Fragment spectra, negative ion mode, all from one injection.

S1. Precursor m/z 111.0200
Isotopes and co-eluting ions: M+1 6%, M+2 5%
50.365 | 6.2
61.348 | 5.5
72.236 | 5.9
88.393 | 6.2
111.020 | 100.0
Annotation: The ion is C4H3N2O2-. A better scan would help confirm this. It comes off at 50 s. Energy setting: 30.

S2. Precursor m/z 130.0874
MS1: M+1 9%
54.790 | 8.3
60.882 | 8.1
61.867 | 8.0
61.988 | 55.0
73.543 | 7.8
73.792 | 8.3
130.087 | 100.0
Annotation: The ion is C6H12NO2-. A better scan would help confirm this. It comes off at 51 s. Energy setting: 20.

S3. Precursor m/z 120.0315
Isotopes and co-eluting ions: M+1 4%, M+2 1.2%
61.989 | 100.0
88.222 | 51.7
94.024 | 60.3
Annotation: The ion is C4H2N5-. A better scan would help confirm this. Much of the strong signal is not assigned to this ion. It comes off at 55 s. Energy setting: 40.

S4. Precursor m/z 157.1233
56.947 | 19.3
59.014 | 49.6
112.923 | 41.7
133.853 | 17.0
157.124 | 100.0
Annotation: Best ion formula, uncertain: C9H17O2-. The spectrum may be mixed. It comes off at 55 s. Energy setting: 40.

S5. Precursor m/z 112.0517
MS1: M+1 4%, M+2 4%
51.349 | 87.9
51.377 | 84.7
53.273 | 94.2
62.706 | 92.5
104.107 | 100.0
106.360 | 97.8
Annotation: The ion is C4H6N3O-. A better scan would help confirm this. Much of the strong signal is not assigned to this ion. It comes off at 56 s. Energy setting: 40.

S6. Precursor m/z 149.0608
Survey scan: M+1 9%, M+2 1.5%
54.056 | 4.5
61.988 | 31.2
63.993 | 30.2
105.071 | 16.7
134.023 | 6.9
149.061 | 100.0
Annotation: The ion is C9H9O2-. It comes off at 58 s. Energy setting: 40.

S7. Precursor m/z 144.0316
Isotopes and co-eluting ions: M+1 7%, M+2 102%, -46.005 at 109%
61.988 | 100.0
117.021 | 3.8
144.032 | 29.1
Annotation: Best ion formula, uncertain: C6H2N5-. Much of the strong signal is not assigned to this ion. It comes off at 60 s. Energy setting: 40.

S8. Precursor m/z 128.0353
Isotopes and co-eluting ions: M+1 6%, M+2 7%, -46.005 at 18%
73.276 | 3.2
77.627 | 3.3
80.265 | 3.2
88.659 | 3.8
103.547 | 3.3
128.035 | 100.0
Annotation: Best ion formula, uncertain: C5H6NO3-. A better scan would help confirm this. It comes off at 61 s. Energy setting: 20.

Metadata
Instrument: Thermo Orbitrap Exploris 120
Study design: Intestinal epithelial cell-specific TIGAR knockout mice were compared with floxed control mice to test whether accumulation of 6-phosphogluconate and lactate seen in TIGAR-knockout cells is conserved in vivo. Colon tissue from three mice per genotype was analysed by untargeted metabolomics.
Method: QC scan range m/z 70-160
Run type: pooled QC
Run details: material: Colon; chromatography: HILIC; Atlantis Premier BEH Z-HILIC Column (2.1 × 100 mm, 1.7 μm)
Dataset: Untargeted metabolomics of the colon tissues from TIGARf/f mice and TIGARf/fVil1-Cre mice
